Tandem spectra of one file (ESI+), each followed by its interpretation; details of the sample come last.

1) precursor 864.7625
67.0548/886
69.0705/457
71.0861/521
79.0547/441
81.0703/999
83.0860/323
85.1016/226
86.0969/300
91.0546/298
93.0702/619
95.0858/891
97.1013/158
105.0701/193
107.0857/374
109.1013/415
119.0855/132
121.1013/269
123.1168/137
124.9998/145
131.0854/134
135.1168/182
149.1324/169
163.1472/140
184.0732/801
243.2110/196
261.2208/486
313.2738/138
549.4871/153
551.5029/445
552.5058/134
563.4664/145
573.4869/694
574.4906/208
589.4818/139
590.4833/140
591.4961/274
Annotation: By mass alone: 149.1324 C11H17+, 135.1168 C10H15+, 131.0854 C10H11+, 123.1168 C9H15+, 121.1013 C9H13+, 119.0855 C9H11+, 109.1013 C8H13+, 107.0857 C8H11+, 105.0701 C8H9+, 97.1013 C7H13+, 95.0858 C7H11+, 93.0702 C7H9+, 91.0546 C7H7+, 86.0969 C5H12N+, 85.1016 C6H13+, 83.0860 C6H11+, 81.0703 C6H9+, 79.0547 C6H7+, 71.0861 C5H11+, 69.0705 C5H9+, 67.0548 C5H7+. Possible markers: 91.0546 (benzyl or tropylium). Retention time: 4.9 min.

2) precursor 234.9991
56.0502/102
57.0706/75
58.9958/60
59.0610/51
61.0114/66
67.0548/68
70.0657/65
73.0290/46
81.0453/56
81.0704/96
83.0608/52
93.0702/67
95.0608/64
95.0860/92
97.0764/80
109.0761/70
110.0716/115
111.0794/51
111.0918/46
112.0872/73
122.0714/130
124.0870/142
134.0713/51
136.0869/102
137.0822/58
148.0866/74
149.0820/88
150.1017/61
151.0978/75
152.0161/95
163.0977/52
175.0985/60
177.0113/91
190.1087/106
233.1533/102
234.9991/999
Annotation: Best ion formula, uncertain: C10H7N2OS2+. The call may need more than this one scan. Retention time: 4.9 min.

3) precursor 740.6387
55.0550/130 C4H7+
57.0706/404 C4H9+
67.0549/680 C5H7+
69.0704/104 C5H9+
71.0861/260 C5H11+
79.0547/43 C6H7+
81.0704/291 C6H9+
83.0860/131 C6H11+
85.1017/139 C6H13+
86.0968/52
91.0546/58 C7H7+
93.0702/36
95.0859/256 C7H11+
97.1016/48 C7H13+
109.1014/541 C8H13+
110.1046/44
119.0856/34
155.1062/51 C9H15O2+
173.1172/49 C9H17O3+
184.0730/115 C9H12O4+•
467.3725/999 C28H51O5+
468.3766/241
551.5032/238 C35H67O4+
552.5048/87
601.5203/44
Annotation: Best ion formula, uncertain: C44H86NO7+. Retention time: 4.9 min.

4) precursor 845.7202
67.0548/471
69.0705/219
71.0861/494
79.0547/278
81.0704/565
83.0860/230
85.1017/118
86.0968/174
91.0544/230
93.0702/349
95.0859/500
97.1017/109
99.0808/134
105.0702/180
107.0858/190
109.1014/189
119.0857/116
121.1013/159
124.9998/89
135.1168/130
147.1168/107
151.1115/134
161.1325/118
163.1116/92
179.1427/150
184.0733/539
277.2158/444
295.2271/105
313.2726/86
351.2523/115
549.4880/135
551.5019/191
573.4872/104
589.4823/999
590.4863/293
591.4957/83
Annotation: By mass alone: 161.1325 C12H17+, 147.1168 C11H15+, 135.1168 C10H15+, 121.1013 C9H13+, 119.0857 C9H11+, 109.1014 C8H13+, 107.0858 C8H11+, 105.0702 C8H9+, 99.0808 C6H11O+, 97.1017 C7H13+, 95.0859 C7H11+, 93.0702 C7H9+, 91.0544 C7H7+, 86.0968 C5H12N+, 85.1017 C6H13+, 83.0860 C6H11+, 81.0704 C6H9+, 79.0547 C6H7+, 71.0861 C5H11+, 69.0705 C5H9+, 67.0548 C5H7+. Possible markers: 91.0544 (benzyl or tropylium). Retention time: 4.9 min.

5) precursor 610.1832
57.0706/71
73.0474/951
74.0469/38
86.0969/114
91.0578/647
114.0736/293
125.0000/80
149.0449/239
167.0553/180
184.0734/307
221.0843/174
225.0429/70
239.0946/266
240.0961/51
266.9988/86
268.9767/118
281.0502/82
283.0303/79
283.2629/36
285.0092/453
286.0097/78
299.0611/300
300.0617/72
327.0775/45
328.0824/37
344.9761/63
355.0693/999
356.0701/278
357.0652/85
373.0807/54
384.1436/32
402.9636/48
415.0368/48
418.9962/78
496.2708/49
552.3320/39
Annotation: Likely siloxane background ion. (p = 0.95). Retention time: 4.9 min.

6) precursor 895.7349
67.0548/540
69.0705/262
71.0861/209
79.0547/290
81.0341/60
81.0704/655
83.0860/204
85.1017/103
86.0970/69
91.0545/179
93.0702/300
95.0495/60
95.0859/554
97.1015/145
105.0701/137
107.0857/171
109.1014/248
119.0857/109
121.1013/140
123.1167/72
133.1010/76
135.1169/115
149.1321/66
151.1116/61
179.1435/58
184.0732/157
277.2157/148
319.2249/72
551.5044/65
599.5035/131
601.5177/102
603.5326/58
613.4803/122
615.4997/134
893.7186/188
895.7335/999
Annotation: By mass alone: 149.1321 C11H17+, 135.1169 C10H15+, 133.1010 C10H13+, 123.1167 C9H15+, 121.1013 C9H13+, 119.0857 C9H11+, 109.1014 C8H13+, 107.0857 C8H11+, 105.0701 C8H9+, 97.1015 C7H13+, 95.0859 C7H11+, 95.0495 C6H7O+, 93.0702 C7H9+, 91.0545 C7H7+, 86.0970 C5H12N+, 85.1017 C6H13+, 83.0860 C6H11+, 81.0704 C6H9+, 81.0341 C5H5O+, 79.0547 C6H7+, 71.0861 C5H11+, 69.0705 C5H9+, 67.0548 C5H7+. Possible markers: 91.0545 (benzyl or tropylium). Retention time: 5.0 min.

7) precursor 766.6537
55.0550/253 C4H7+
57.0706/392 C4H9+
67.0549/999 C5H7+
69.0705/305 C5H9+
71.0861/244 C5H11+
79.0548/172 C6H7+
81.0704/450 C6H9+
83.0860/263 C6H11+
85.1016/157 C6H13+
86.0967/110
91.0546/231 C7H7+
93.0702/194 C7H9+
95.0859/465 C7H11+
97.1016/114 C7H13+
105.0700/89 C8H9+
107.0857/101 C8H11+
109.1014/621 C8H13+
110.1052/56
117.0699/53 C9H9+
119.0857/103 C9H11+
121.1011/84 C9H13+
123.1172/57 C9H15+
124.9999/55
135.1166/60 C10H15+
155.1064/63 C9H15O2+
164.0085/49
184.0734/295 C9H12O4+•
341.3043/176 C21H41O3+
467.3727/470 C28H51O5+
468.3752/157
493.3882/530 C30H53O5+
494.3918/158
577.5192/342 C37H69O4+
578.5219/108
625.5172/64
627.5335/407
Annotation: Best ion formula, uncertain: C46H88NO7+. Retention time: 5.0 min.

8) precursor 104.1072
55.0184/14
56.0502/25 C3H6N+ (loss of C2H8O)
57.0455/15
58.0658/95 C3H8N+ (loss of C2H6O)
59.0610/73
59.0735/11
60.0451/32 C2H6NO+ (loss of C3H8)
60.0814/260 C3H10N+ (loss of C2H4O)
61.0404/8
61.0847/9
64.0188/61
72.0813/9
74.0970/25 C4H12N+ (loss of CH2O)
85.0289/17
86.0606/13
86.0968/13 C5H12N+ (loss of H2O)
87.0445/17
87.0682/50
102.0916/56
102.1280/130
104.1072/999 precursor
Annotation: Best ion formula, uncertain: C5H14NO+. Likely class: Organonitrogen compounds. (p = 0.76). Retention time: 5.0 min.

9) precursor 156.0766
55.0549/268 C4H7+
56.0502/307 C3H6N+
58.0658/217 C3H8N+ (loss of C3H2N2O2)
59.0610/180 C2H7N2+ (loss of C4H3NO2)
67.0548/386 C5H7+ (loss of CH3N3O2)
68.0500/197 C4H6N+ (loss of C2H4N2O2)
69.0453/837 C3H5N2+ (loss of C3H5NO2)
69.0705/294 C5H9+ (loss of CHN3O2)
70.0657/394 C4H8N+ (loss of C2H2N2O2)
71.0609/186 C3H7N2+ (loss of C3H3NO2)
72.0449/322 C3H6NO+ (loss of C3H4N2O)
72.0813/233 C4H10N+ (loss of C2N2O2)
81.0451/173 C4H5N2+ (loss of C2H5NO2)
81.0702/212
83.0607/235 C4H7N2+ (loss of C2H3NO2)
85.0764/200 C4H9N2+ (loss of C2HNO2)
86.0604/210 C4H8NO+ (loss of C2H2N2O)
87.0557/190 C3H7N2O+ (loss of C3H3NO)
93.0702/193
95.0607/313 C5H7N2+ (loss of CH3NO2)
95.0858/359
97.0652/255
97.0763/334 C5H9N2+ (loss of CHNO2)
98.0478/536
98.0718/173 C4H8N3+ (loss of C2H2O2)
109.0763/218
109.1013/249
110.0714/999 C5H8N3+ (loss of CH2O2)
111.0918/298
112.0869/579 C5H10N3+ (loss of CO2)
113.0711/255 C5H9N2O+ (loss of HNCO)
114.0663/512 C4H8N3O+ (loss of C2H2O)
114.1026/413
139.0741/423 C6H9N3O+•
154.0974/345
156.0789/280 precursor
Annotation: C6H10N3O2+; most likely C6H9N3O2 as [M+H]+. No structure assigned. (p = 0.71). Retention time: 5.0 min.

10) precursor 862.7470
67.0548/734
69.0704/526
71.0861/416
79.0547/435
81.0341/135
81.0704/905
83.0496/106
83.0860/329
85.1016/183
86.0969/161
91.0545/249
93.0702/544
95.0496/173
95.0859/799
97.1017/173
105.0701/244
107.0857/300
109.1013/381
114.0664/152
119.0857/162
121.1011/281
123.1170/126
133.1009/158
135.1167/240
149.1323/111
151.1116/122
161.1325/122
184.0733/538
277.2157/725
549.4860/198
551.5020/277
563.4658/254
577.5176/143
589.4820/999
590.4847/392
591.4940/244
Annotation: By mass alone: 161.1325 C12H17+, 149.1323 C11H17+, 135.1167 C10H15+, 133.1009 C10H13+, 123.1170 C9H15+, 121.1011 C9H13+, 119.0857 C9H11+, 114.0664 C4H8N3O+, 109.1013 C8H13+, 107.0857 C8H11+, 105.0701 C8H9+, 97.1017 C7H13+, 95.0859 C7H11+, 95.0496 C6H7O+, 93.0702 C7H9+, 91.0545 C7H7+, 86.0969 C5H12N+, 85.1016 C6H13+, 83.0860 C6H11+, 83.0496 C5H7O+, 81.0704 C6H9+, 81.0341 C5H5O+, 79.0547 C6H7+, 71.0861 C5H11+, 69.0704 C5H9+, 67.0548 C5H7+. Possible markers: 91.0545 (benzyl or tropylium). Retention time: 5.0 min.

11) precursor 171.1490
55.0549/240 C4H7+
56.0502/135 C3H6N+
58.0660/56 C3H8N+
59.0611/276 C2H7N2+
60.0451/51 C2H6NO+
67.0549/74 C5H7+
69.0705/96 C5H9+
70.0656/63 C4H8N+
72.0449/914 C3H6NO+ (loss of C6H13N)
72.0814/84 C4H10N+ (loss of C5H9NO)
79.0548/48 C6H7+ (loss of C3H12N2O)
81.0453/63 C4H5N2+ (loss of C5H14O)
81.0704/74 C6H9+ (loss of C3H10N2O)
83.0609/161 C4H7N2+ (loss of C5H12O)
83.0860/287 C6H11+ (loss of C3H8N2O)
84.0448/148 C4H6NO+ (loss of C5H13N)
86.0605/47 C4H8NO+ (loss of C5H11N)
86.0970/55 C5H12N+ (loss of C4H7NO)
89.0713/866 C3H9N2O+ (loss of C6H10)
92.0498/261 C6H6N+ (loss of C3H13NO)
93.0577/368 C6H7N+•
93.0701/65 C7H9+ (loss of C2H10N2O)
95.0857/64 C7H11+ (loss of C2H8N2O)
97.0762/75 C5H9N2+ (loss of C4H10O)
98.0716/222
99.0920/73 C5H11N2+ (loss of C4H8O)
100.1125/92 C6H14N+ (loss of C3H5NO)
107.0858/52 C8H11+ (loss of CH8N2O)
109.1014/48 C8H13+ (loss of CH6N2O)
111.0919/69 C6H11N2+ (loss of C3H8O)
124.0869/339
125.0711/100
126.1025/76
130.0499/55
132.0557/75
171.1490/999 precursor
Annotation: C9H19N2O+; most likely C9H18N2O as [M+H]+. No structure assigned. (p = 0.85). Retention time: 5.0 min.
Chance of each structure for C9H18N2O [M+H]+: 3-Cyclohexyl-1,1-dimethylurea, CN(C)C(=O)NC1CCCCC1 (0.34); other (0.66)

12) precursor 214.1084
55.0550/280 C4H7+
56.0502/191 C3H6N+
57.0706/216
67.0549/246 C5H7+
69.0705/299 C5H9+
71.0497/185
72.0814/237
79.0547/192 C6H7+
81.0453/439 C4H5N2+
81.0704/403 C6H9+
83.0860/186
88.0760/385
91.0294/181 C5H3N2+
91.0546/156 C7H7+
93.0702/252 C7H9+
95.0606/186 C5H7N2+
95.0859/446
97.0652/198
107.0606/184 C6H7N2+
119.0605/157 C7H7N2+ (loss of C4H5N3)
120.0558/240 C6H6N3+ (loss of C5H6N2)
122.0713/273 C6H8N3+ (loss of C5H4N2)
132.0558/443 C7H6N3+ (loss of C4H6N2)
134.0712/430 C7H8N3+ (loss of C4H4N2)
135.0798/163 C7H9N3+•
146.0711/288 C8H8N3+ (loss of C3H4N2)
147.0666/200 C7H7N4+ (loss of C4H5N)
148.0866/223 C8H10N3+ (loss of C3H2N2)
172.0849/181
173.0820/800 C9H9N4+ (loss of C2H3N)
174.0775/256 C8H8N5+ (loss of C3H4)
174.0899/278 C9H10N4+•
175.0975/261 C9H11N4+ (loss of C2HN)
187.0981/223 C10H11N4+ (loss of HCN)
188.0924/185
214.1081/999 precursor
Annotation: Best ion formula, uncertain: C11H12N5+. The call may need more than this one scan. (p = 0.68). Retention time: 5.0 min.

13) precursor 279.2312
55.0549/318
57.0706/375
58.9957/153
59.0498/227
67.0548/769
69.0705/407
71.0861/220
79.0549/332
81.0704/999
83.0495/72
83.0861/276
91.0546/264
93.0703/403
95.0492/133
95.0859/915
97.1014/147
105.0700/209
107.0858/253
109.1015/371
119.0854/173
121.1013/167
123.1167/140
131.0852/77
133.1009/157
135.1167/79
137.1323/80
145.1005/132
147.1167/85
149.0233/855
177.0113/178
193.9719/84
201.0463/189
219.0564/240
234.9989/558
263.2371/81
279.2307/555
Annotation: By mass alone: 147.1167 C11H15+, 137.1323 C10H17+, 135.1167 C10H15+, 133.1009 C10H13+, 123.1167 C9H15+, 121.1013 C9H13+, 119.0854 C9H11+, 109.1015 C8H13+, 107.0858 C8H11+, 105.0700 C8H9+, 97.1014 C7H13+, 95.0859 C7H11+, 95.0492 C6H7O+, 93.0703 C7H9+, 91.0546 C7H7+, 83.0861 C6H11+, 83.0495 C5H7O+, 81.0704 C6H9+, 79.0549 C6H7+, 71.0861 C5H11+, 69.0705 C5H9+, 67.0548 C5H7+, 59.0498 C3H7O+, 57.0706 C4H9+, 55.0549 C4H7+. Possible markers: 91.0546 (benzyl or tropylium). Retention time: 5.0 min.

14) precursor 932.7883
67.0548/995 C5H7+
69.0704/585 C5H9+
71.0861/373 C5H11+
79.0547/525 C6H7+
81.0703/999 C6H9+
83.0860/394 C6H11+
85.0764/445
85.1014/185 C6H13+
87.0921/537
91.0544/280 C7H7+
93.0702/524 C7H9+
95.0494/135 C6H7O+
95.0859/916 C7H11+
97.1015/250 C7H13+
99.0809/124 C6H11O+
105.0702/217 C8H9+
107.0858/312 C8H11+
109.1013/450 C8H13+
119.0857/156 C9H11+
121.1013/303 C9H13+
125.0965/131 C8H13O+
133.1014/146 C10H13+
135.1170/172 C10H15+
147.1165/123 C11H15+
184.0731/136 C9H12O4+•
275.1990/143
277.2154/231
293.2103/805
603.5327/301
604.5333/153 C38H70NO4+
605.5526/348 C39H73O4+
615.4966/252
617.5130/119 C39H69O5+
631.4847/296 C38H65NO6+•
632.4876/157 C38H66NO6+
633.4984/250 C38H67NO6+•
Annotation: Best ion formula, uncertain: C57H106NO8+. Another ion of the same compound would help confirm this. (p = 0.78). Retention time: 5.1 min.

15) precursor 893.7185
67.0548/604 C5H7+
69.0705/365 C5H9+
71.0861/271 C5H11+
79.0547/302 C6H7+
81.0340/76 C5H5O+
81.0703/692 C6H9+
83.0860/277 C6H11+
85.1015/103 C6H13+
91.0542/149 C7H7+
93.0703/336 C7H9+
95.0859/661 C7H11+
97.1015/161 C7H13+
105.0701/130 C8H9+
107.0858/191 C8H11+
109.1013/278 C8H13+
119.0855/83 C9H11+
121.1012/160 C9H13+
123.1168/84 C9H15+
133.1015/79 C10H13+
135.1169/145 C10H15+
147.1169/80 C11H15+
151.1118/78 C10H15O+
184.0730/100 C9H12O4+•
261.2212/89 C18H29O+
277.2155/306 C16H30NaO2+
278.2196/146
317.2093/111 C18H30NaO3+
552.5084/91
575.5023/76
577.5146/137
578.5222/101
579.5306/75
589.4806/134 C35H66NaO5+
590.4846/299
591.4912/136
893.7189/999 precursor
Annotation: C55H98NaO7+; most likely C55H98O7 as [M+Na]+. No structure assigned. (p = 0.74). Retention time: 5.1 min.

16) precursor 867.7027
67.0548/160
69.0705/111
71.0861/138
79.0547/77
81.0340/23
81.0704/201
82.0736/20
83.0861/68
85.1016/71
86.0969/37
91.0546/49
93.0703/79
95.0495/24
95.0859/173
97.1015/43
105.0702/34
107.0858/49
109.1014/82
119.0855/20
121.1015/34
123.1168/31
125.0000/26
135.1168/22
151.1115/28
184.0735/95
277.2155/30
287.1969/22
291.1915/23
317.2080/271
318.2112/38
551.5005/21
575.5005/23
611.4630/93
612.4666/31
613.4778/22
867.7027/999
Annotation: By mass alone: 135.1168 C10H15+, 123.1168 C9H15+, 121.1015 C9H13+, 119.0855 C9H11+, 109.1014 C8H13+, 107.0858 C8H11+, 105.0702 C8H9+, 97.1015 C7H13+, 95.0859 C7H11+, 95.0495 C6H7O+, 93.0703 C7H9+, 91.0546 C7H7+, 86.0969 C5H12N+, 85.1016 C6H13+, 83.0861 C6H11+, 81.0704 C6H9+, 81.0340 C5H5O+, 79.0547 C6H7+, 71.0861 C5H11+, 69.0705 C5H9+, 67.0548 C5H7+. Possible markers: 91.0546 (benzyl or tropylium). Retention time: 5.1 min.

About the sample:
Organism or sample type: Mus musculus
Mass spectrometer: Q Exactive
Treatment: carnitine
Material: heart slices
Extract: methanol-water (1:1)
Method: C8 column, positive mode, Q Exactive
Latitude and longitude as deposited: 35.19 N, 97.44 W
Data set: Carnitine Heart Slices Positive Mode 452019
